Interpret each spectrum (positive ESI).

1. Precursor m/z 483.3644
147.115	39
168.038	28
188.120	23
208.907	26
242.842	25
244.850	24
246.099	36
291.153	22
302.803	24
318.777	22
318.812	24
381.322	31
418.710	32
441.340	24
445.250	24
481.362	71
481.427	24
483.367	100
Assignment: Ion formula probably C26H52NaO6+. Another ion of the same compound would help confirm this. Much of the strong signal is not assigned to this ion. tR 8.5 min.

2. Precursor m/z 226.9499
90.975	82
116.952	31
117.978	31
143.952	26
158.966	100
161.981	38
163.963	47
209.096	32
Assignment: Likely inorganic or metal-containing ion. (p = 0.80). tR 8.9 min.

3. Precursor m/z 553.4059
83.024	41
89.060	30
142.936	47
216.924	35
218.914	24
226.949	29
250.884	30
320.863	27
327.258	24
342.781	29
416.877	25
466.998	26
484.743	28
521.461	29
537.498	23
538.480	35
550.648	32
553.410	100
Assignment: Fragments with one fitting formula: 89.060 C4H9O2+, 83.024 C3H3N2O+. Commonly read as 89.060 (polyethylene glycol unit), though other structures fit. tR 9.2 min.

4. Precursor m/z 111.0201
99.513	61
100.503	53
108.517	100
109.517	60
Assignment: Ion formula probably C2H8O3P+. This scan alone may not settle the call. Much of the strong signal is not assigned to this ion. tR 9.8 min.

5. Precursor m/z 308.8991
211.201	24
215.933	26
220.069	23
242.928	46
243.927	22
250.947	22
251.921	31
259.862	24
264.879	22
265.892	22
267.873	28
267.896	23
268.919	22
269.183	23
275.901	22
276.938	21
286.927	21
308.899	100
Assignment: Losses from the precursor: HNCO to 265.892. tR 10.0 min.

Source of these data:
Organism: Homo sapiens
MS platform: maXis
Time: week 0.5
Method: C18 positive ESI, maXis Q-TOF
Treatment: personal products before study
Clinical group: healthy
Material: skin swab, Armpit
Dataset: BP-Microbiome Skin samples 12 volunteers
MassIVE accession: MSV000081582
